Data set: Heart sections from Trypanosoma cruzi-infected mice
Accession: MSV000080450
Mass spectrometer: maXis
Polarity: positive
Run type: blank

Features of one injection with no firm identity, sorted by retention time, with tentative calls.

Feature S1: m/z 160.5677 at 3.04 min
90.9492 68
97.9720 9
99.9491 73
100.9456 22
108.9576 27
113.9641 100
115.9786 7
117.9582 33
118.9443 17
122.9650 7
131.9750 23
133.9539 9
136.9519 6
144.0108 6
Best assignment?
Reads as inorganic or metal-containing ion.

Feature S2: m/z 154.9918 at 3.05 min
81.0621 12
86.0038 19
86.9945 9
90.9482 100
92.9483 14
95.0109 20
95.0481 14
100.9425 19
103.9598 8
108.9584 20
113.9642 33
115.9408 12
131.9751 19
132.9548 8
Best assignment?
Reads as inorganic or metal-containing ion. A better scan would help confirm this.

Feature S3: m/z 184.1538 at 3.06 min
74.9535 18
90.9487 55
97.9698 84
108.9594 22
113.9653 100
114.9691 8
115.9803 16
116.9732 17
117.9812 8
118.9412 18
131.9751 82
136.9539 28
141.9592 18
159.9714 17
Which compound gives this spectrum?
Reads as inorganic or metal-containing ion.

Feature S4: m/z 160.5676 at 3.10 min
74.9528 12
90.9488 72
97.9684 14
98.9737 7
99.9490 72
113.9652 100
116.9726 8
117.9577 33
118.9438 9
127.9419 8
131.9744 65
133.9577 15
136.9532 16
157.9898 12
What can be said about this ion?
Reads as inorganic or metal-containing ion.

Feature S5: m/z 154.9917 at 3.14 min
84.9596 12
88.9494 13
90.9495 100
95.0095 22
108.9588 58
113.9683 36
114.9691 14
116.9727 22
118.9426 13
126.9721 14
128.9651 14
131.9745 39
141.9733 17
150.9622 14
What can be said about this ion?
Reads as inorganic or metal-containing ion. A better scan would help confirm this.

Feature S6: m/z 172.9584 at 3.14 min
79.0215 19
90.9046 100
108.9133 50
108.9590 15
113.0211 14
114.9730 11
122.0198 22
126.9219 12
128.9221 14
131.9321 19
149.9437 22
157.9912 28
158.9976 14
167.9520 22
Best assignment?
Reads as inorganic or metal-containing ion. A better scan would help confirm this.

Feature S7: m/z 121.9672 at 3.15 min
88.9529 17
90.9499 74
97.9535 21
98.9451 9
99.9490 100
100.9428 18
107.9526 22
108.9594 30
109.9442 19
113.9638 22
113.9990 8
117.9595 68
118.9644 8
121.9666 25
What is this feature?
Reads as inorganic or metal-containing ion.

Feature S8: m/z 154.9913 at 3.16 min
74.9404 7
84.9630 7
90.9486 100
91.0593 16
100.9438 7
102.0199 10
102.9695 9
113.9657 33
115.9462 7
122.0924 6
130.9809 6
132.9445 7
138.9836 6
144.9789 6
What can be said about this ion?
Reads as inorganic or metal-containing ion. A better scan would help confirm this.

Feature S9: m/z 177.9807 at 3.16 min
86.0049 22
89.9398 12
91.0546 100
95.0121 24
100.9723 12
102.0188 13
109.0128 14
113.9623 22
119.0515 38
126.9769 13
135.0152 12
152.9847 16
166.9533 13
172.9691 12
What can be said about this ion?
Not annotated.

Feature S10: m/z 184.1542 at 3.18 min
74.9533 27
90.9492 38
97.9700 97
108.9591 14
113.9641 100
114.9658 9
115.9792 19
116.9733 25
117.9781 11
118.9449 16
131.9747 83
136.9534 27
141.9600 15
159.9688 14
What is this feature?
Reads as inorganic or metal-containing ion.

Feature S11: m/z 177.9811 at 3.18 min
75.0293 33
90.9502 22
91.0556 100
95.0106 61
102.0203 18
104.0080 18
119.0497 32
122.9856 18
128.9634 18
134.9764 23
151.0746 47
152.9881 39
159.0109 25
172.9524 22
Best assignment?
Losses from the precursor: HNCO to 134.9764.

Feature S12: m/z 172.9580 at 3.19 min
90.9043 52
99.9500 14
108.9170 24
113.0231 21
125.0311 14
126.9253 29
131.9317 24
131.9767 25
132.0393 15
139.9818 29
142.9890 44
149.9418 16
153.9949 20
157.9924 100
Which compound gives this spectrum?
Reads as inorganic or metal-containing ion. A better scan would help confirm this.

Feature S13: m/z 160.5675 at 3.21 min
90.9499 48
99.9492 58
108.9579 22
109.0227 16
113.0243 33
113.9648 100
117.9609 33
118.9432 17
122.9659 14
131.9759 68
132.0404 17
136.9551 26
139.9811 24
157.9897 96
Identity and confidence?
Reads as inorganic or metal-containing ion.

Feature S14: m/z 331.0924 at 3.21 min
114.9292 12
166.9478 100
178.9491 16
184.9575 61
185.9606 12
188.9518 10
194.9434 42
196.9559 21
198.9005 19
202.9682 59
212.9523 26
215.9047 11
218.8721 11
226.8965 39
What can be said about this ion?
Probably not a sample metabolite as such: iron adduct ion, FeC13H25NO3S+. A better scan would help confirm this.

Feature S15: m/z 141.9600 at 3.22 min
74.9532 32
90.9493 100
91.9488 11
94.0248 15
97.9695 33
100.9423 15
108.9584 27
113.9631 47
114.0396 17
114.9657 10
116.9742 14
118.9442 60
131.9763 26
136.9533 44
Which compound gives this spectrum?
Reads as inorganic or metal-containing ion.

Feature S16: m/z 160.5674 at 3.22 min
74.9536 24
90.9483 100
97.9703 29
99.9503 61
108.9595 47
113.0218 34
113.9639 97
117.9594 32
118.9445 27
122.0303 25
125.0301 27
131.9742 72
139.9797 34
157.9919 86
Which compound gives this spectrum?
Reads as inorganic or metal-containing ion.

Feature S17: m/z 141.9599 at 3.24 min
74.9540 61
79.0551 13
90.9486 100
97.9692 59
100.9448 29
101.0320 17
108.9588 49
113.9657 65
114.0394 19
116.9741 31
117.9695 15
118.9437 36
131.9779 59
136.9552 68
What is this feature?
Reads as inorganic or metal-containing ion.

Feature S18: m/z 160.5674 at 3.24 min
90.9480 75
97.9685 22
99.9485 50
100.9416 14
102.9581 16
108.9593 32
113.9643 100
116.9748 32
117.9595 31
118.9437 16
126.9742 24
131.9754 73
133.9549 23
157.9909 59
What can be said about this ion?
Reads as inorganic or metal-containing ion.

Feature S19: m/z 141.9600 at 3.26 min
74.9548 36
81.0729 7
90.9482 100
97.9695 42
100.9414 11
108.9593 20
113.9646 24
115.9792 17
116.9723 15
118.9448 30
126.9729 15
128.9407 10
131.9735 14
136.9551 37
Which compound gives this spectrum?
Reads as inorganic or metal-containing ion.

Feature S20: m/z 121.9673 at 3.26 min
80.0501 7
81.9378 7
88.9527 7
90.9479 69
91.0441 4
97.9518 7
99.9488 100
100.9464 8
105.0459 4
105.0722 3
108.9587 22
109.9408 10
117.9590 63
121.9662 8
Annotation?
Reads as inorganic or metal-containing ion.

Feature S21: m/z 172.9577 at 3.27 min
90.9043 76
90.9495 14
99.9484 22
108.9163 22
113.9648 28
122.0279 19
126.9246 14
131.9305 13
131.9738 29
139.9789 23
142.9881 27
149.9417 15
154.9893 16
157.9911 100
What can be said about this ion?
Reads as inorganic or metal-containing ion. A better scan would help confirm this.

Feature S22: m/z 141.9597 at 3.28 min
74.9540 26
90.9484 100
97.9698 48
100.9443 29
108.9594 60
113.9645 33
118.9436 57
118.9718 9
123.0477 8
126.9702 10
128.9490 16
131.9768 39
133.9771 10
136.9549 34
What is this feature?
Reads as inorganic or metal-containing ion.

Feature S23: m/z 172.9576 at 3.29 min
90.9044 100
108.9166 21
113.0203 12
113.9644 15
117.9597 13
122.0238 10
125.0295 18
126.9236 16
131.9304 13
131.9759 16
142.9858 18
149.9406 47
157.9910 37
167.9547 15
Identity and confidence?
Reads as inorganic or metal-containing ion. A better scan would help confirm this.

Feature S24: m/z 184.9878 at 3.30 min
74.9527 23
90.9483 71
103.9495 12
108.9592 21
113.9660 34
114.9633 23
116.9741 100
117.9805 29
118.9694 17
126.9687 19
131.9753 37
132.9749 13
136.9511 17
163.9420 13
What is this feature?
Reads as inorganic or metal-containing ion. A better scan would help confirm this.

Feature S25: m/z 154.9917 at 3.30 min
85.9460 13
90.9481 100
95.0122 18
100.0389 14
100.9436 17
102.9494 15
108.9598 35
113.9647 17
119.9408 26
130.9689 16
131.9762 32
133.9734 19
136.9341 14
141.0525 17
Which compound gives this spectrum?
Reads as inorganic or metal-containing ion. A better scan would help confirm this.

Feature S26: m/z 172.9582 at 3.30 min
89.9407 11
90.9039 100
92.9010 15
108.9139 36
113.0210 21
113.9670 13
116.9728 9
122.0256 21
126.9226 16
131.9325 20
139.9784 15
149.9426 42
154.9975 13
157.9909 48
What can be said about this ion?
Reads as inorganic or metal-containing ion. A better scan would help confirm this.

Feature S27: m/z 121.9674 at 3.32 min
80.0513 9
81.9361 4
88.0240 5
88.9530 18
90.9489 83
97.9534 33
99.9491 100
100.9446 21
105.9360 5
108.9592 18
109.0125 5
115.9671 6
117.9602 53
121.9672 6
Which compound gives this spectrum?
Reads as inorganic or metal-containing ion.

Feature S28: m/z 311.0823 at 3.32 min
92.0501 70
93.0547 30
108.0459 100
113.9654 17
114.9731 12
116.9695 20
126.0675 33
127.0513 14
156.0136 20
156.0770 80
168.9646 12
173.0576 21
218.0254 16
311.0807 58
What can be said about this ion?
[M+H]+ of C12H14N4O4S, probably Sulfadimethoxine, COc1cc(NS(=O)(=O)c2ccc(N)cc2)nc(OC)n1. Class: Benzene and substituted derivatives.
Candidates for C12H14N4O4S [M+H]+, with the chance of each: Sulfadimethoxine, COc1cc(NS(=O)(=O)c2ccc(N)cc2)nc(OC)n1 0.75; Sulfadoxine, COc1ncnc(NS(=O)(=O)c2ccc(N)cc2)c1OC 0.08; sulphamoprine, COc1cc(OC)nc(NS(=O)(=O)c2ccc(N)cc2)n1 0.04; other 0.13

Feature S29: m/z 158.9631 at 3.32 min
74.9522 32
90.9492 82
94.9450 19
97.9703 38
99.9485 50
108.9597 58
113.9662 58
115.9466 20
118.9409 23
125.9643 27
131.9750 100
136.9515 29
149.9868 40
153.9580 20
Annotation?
Reads as inorganic or metal-containing ion. A better scan would help confirm this.
